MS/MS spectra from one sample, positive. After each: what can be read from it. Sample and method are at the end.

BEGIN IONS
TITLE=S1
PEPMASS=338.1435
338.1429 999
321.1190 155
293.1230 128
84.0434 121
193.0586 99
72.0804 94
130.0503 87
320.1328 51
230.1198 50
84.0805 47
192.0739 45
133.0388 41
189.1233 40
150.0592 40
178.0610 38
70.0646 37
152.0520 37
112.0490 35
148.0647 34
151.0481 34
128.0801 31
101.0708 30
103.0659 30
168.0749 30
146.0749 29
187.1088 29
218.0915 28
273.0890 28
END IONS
Ion formula probably C12H21N5NaO5+. Estimated probability 0.58. It comes off at 1.6 min.
Peak formulas, by exact mass: 70.0646 C4H8N+; 72.0804 C4H10N+; 84.0805 C5H10N+; 101.0708 C4H9N2O+; 128.0801 C3H11N3NaO+; 130.0503 C5H8NO3+; 151.0481 C5H8N2NaO2+; 168.0749 C5H11N3NaO2+; 178.0610 C8H8N3O2+; 189.1233 C8H17N2O3+; 193.0586 C7H10N2NaO3+; 293.1230 C11H18N4NaO4+; 320.1328 C12H19N5NaO4+; 338.1429 C12H21N5NaO5+ (precursor)

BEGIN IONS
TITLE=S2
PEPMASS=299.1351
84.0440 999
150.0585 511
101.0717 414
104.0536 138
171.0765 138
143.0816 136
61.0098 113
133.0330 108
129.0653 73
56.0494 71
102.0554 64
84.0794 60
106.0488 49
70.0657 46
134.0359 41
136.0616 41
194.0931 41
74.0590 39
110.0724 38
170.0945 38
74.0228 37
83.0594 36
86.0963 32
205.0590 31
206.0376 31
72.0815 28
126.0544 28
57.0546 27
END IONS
Ion formula probably C12H19N4O5+. This ion alone may not settle the call. Estimated probability 0.66. It comes off at 1.6 min.
Peak formulas, by exact mass: 56.0494 C3H6N+; 70.0657 C4H8N+; 84.0440 C4H6NO+; 101.0717 C4H9N2O+; 102.0554 C4H8NO2+; 129.0653 C5H9N2O2+; 143.0816 C6H11N2O2+; 171.0765 C7H11N2O3+; 194.0931 C9H12N3O2+

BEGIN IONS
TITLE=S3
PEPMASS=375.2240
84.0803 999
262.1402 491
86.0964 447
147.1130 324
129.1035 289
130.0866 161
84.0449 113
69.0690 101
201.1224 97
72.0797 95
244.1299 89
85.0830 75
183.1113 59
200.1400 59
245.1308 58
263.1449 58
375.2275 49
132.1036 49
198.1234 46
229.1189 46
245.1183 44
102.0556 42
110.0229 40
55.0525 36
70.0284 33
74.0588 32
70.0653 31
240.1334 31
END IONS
Likely formula C16H30N4O6 ([M+H]+, ion C16H31N4O6+). Estimated probability 0.97. It comes off at 1.7 min.
Possible structures for C16H30N4O6 [M+H]+ (probability): isoleucylaspartyllysine, CCC(C)C(N)C(=O)NC(CC(=O)O)C(=O)NC(CCCCN)C(=O)O: 0.24; leucylaspartyllysine, CC(C)CC(N)C(=O)NC(CC(=O)O)C(=O)NC(CCCCN)C(=O)O: 0.07; not listed: 0.69
Peak formulas, by exact mass: 69.0690 C5H9+; 84.0449 C4H6NO+; 84.0803 C5H10N+; 86.0964 C5H12N+; 102.0556 C4H8NO2+; 110.0229 C5H4NO2+; 130.0866 C6H12NO2+; 147.1130 C6H15N2O2+; 198.1234 C9H16N3O2+; 200.1400 C9H18N3O2+; 229.1189 C10H17N2O4+; 244.1299 C10H18N3O4+; 262.1402 C10H20N3O5+; 375.2275 C16H31N4O6+ (precursor)

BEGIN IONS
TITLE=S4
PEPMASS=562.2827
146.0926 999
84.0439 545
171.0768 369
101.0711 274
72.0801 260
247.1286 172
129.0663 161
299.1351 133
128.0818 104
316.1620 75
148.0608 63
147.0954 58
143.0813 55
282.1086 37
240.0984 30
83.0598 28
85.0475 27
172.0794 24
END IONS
Fragments with one fitting formula: 171.0768 C7H11N2O3+, 148.0608 C5H10NO4+, 146.0926 C5H12N3O2+, 143.0813 C6H11N2O2+, 129.0663 C5H9N2O2+, 128.0818 C5H10N3O+, 101.0711 C4H9N2O+, 84.0439 C4H6NO+. Commonly read as 84.0439 (glutamate or glutamine fragment), though other structures fit. No formula scored well. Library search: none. It comes off at 1.6 min.

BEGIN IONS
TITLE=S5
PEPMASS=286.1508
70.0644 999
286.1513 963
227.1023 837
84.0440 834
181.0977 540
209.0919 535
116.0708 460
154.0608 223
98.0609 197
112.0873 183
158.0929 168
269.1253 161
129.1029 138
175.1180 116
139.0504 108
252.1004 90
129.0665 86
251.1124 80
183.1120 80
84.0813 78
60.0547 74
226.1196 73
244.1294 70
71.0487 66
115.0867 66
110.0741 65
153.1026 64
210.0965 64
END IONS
Likely formula C11H19N5O4 ([M+H]+, ion C11H20N5O4+). Estimated probability 0.90. It comes off at 1.6 min.
Possible structures for C11H19N5O4 [M+H]+ (probability): NC(N)=NCCCC(NC(=O)C1CCC(=O)N1)C(=O)O: 0.16; not listed: 0.84
Peak formulas, by exact mass: 70.0644 C4H8N+; 71.0487 C4H7O+; 84.0440 C4H6NO+; 84.0813 C5H10N+; 98.0609 C5H8NO+; 112.0873 C5H10N3+; 115.0867 C5H11N2O+; 116.0708 C5H10NO2+; 129.0665 C5H9N2O2+; 129.1029 C6H13N2O+; 139.0504 C6H7N2O2+; 153.1026 C8H13N2O+; 154.0608 C6H8N3O2+; 158.0929 C6H12N3O2+; 181.0977 C9H13N2O2+; 209.0919 C10H13N2O3+; 226.1196 C10H16N3O3+; 227.1023 C10H15N2O4+; 244.1294 C10H18N3O4+; 269.1253 C11H17N4O4+; 286.1513 C11H20N5O4+ (precursor)

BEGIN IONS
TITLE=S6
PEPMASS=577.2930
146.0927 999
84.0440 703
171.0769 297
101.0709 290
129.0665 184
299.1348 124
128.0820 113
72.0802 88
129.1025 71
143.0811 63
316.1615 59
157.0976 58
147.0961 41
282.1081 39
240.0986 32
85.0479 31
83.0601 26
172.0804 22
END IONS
Fragments with one fitting formula: 171.0769 C7H11N2O3+, 157.0976 C7H13N2O2+, 146.0927 C5H12N3O2+, 143.0811 C6H11N2O2+, 129.1025 C6H13N2O+, 129.0665 C5H9N2O2+, 128.0820 C5H10N3O+, 101.0709 C4H9N2O+, 84.0440 C4H6NO+, 72.0802 C4H10N+. Commonly read as 84.0440 (glutamate or glutamine fragment), though other structures fit. No formula scored well. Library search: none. It comes off at 1.6 min.

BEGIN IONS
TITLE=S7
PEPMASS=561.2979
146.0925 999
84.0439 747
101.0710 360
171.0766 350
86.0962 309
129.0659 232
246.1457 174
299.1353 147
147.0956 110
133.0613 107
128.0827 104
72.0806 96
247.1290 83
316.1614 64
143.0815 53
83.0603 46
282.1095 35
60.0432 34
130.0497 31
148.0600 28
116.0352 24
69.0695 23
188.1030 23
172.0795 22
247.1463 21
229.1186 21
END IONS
Fragments with one fitting formula: 171.0766 C7H11N2O3+, 146.0925 C5H12N3O2+, 143.0815 C6H11N2O2+, 129.0659 C5H9N2O2+, 101.0710 C4H9N2O+, 86.0962 C5H12N+, 84.0439 C4H6NO+, 72.0806 C4H10N+. Commonly read as 86.0962 (leucine or isoleucine immonium), 84.0439 (glutamate or glutamine fragment), though other structures fit. No formula scored well. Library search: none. It comes off at 1.7 min.

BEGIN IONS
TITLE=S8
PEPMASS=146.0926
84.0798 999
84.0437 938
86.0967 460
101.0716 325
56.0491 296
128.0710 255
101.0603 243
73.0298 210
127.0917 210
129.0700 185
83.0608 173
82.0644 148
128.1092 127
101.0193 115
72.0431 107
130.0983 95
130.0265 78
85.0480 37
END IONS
Ion formula probably C5H12N3O2+. It comes off at 1.6 min.

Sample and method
Source: Pseudomonas aeruginosa
Acquired on: timsTOF Pro
Sample: extract: methanol; strain: isolate F2165; method: reversed-phase C18 LC-MS, ESI positive, timsTOF Pro; time: grown to OD600 about 2; material: bacterial cell pellet; medium: LB medium
Project: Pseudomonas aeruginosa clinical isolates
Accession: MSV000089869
